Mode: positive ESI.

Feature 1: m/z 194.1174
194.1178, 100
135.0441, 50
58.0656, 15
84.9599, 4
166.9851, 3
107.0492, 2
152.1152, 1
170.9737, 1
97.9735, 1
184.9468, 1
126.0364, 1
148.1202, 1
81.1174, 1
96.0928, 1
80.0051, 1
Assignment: Ion formula probably C11H16NO2+. The call may need more than this one scan.
Peaks: 58.0656 C3H8N+; 107.0492 C7H7O+ (loss of C4H9NO); 135.0441 C8H7O2+ (loss of C3H9N); 194.1178 C11H16NO2+ precursor

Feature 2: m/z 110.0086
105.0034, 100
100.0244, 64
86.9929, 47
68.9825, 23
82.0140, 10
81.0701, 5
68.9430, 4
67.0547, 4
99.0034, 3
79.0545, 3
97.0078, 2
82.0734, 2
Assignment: Reads as magnesium adduct ion (MgC3H4NO2+).

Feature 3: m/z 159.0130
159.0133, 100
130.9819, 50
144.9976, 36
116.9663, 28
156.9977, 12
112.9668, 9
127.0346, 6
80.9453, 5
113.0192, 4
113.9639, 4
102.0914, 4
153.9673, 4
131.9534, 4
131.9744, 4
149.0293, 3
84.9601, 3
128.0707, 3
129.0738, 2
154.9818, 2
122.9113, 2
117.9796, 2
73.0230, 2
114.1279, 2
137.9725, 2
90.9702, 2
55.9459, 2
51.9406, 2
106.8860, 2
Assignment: Likely inorganic or metal-containing ion.

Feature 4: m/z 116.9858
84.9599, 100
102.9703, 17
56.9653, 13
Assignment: Likely inorganic or metal-containing ion.

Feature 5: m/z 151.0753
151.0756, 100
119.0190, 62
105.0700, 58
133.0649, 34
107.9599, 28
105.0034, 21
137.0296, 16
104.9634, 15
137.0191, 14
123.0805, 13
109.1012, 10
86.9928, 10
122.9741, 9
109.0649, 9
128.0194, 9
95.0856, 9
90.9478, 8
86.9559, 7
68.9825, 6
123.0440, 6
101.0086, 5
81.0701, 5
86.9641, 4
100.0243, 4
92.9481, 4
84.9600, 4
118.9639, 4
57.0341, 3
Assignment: C9H11O2+; most likely C9H10O2 as [M+H]+. No structure assigned.

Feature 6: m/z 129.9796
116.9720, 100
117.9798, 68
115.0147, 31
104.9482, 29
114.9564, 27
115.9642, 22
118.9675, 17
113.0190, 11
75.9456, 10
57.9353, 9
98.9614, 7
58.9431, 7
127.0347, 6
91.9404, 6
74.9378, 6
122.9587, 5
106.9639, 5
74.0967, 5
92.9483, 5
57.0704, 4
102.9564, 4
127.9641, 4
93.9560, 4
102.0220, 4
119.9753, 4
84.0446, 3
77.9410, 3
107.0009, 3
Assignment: Likely inorganic or metal-containing ion.

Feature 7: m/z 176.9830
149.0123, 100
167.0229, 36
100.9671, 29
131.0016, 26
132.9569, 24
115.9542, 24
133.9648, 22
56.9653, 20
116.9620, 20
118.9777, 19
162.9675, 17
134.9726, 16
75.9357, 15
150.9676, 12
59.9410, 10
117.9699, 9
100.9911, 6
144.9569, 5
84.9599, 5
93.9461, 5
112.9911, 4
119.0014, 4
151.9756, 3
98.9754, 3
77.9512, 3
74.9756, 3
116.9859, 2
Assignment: Likely inorganic or metal-containing ion.

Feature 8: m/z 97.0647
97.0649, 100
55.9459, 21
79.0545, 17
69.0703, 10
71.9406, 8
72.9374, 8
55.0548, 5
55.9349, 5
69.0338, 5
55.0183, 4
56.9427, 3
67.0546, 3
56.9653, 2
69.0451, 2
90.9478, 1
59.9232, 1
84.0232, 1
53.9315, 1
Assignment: Composition C6H9O+; not identified further.

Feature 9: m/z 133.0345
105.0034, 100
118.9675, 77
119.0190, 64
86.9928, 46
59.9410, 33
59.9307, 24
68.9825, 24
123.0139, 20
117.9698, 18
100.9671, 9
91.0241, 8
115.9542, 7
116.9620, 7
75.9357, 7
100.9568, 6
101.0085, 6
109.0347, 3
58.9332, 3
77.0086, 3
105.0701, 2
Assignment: Reads as magnesium adduct ion (MgC3H9O4+).

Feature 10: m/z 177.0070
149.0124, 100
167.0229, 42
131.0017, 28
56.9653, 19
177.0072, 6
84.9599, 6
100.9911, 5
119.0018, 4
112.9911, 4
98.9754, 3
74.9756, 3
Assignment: Reads as calcium adduct ion (CaC4H9O5+).

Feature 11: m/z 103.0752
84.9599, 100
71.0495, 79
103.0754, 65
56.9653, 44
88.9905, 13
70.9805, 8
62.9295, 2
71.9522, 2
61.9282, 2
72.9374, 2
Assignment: C5H11O2+; most likely C5H10O2 as [M+H]+. No structure assigned.

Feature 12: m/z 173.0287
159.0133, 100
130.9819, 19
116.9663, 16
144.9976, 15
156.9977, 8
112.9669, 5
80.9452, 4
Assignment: Reads as magnesium adduct ion (MgC4H6N4ONa+).

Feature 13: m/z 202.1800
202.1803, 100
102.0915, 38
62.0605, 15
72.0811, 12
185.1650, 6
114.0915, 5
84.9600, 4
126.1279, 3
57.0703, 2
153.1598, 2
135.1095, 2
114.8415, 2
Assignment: Tentatively 4-Hydroxy-1-(2-hydroxyethyl)-2,2,6,6-tetramethylpiperidine, CC1(C)CC(O)CC(C)(C)N1CCO (C11H23NO2, [M+H]+).
Peaks: 57.0703 C4H9+; 62.0605 C2H8NO+; 72.0811 C4H10N+; 102.0915 C5H12NO+; 114.0915 C6H12NO+ (loss of C5H12O); 126.1279 C8H16N+ (loss of C3H8O2); 202.1803 C11H24NO2+ precursor
Chance of each structure for C11H23NO2 [M+H]+: 4-Hydroxy-1-(2-hydroxyethyl)-2,2,6,6-tetramethylpiperidine, CC1(C)CC(O)CC(C)(C)N1CCO 50%; 1-(2-hydroxyethyl)-2,2,5,5-tetramethylpiperidin-4-ol, CC1(C)CN(CCO)C(C)(C)CC1O 11%; 1-hydroxy-2,2,6-trimethyl-6-propylpiperidin-4-ol, CCCC1(C)CC(O)CC(C)(C)N1O 9%; 1-(methoxymethyl)-2,2,6,6-tetramethylpiperidin-4-ol, COCN1C(C)(C)CC(O)CC1(C)C 5%; 1-(2-hydroxyethyl)-2,2,5,6-tetramethylpiperidin-4-ol, CC1C(O)CC(C)(C)N(CCO)C1C 4%; something else 21%

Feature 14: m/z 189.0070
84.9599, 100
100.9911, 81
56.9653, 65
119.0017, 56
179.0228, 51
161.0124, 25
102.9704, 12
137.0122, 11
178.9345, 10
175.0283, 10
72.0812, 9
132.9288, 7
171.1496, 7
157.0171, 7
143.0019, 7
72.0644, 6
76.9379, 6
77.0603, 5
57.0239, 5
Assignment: Reads as calcium adduct ion (CaC5H9O5+).

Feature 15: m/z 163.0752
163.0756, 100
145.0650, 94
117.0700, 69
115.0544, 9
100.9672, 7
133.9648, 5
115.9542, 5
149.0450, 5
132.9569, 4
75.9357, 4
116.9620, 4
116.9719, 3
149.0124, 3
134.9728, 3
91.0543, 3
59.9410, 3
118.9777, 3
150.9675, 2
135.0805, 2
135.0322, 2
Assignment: C10H11O2+; most likely C10H10O2 as [M+H]+. No structure assigned. A better scan would help confirm this.
Peaks: 115.0544 C9H7+ (loss of CH4O2); 117.0700 C9H9+ (loss of CH2O2); 145.0650 C10H9O+ (loss of H2O); 163.0756 C10H11O2+ precursor
Chance of each structure for C10H10O2 [M+H]+: Benzoylacetone, CC(=O)CC(=O)c1ccccc1 9%; 1,2-dihydronaphthalene-1,2-diol, OC1C=Cc2ccccc2C1O 7%; O=C(O)C1CC1c1ccccc1 5%; something else 79%

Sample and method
Mass spectrometer: Q Exactive
Preparation in this study: Chemical standards in a well plate, analysed on a Q Exactive in positive mode.
Run type: standard
Method: Q Exactive, positive mode
Data set: MSMS-Chooser - GNPS00001
Keywords: GNPS, Chemical standards
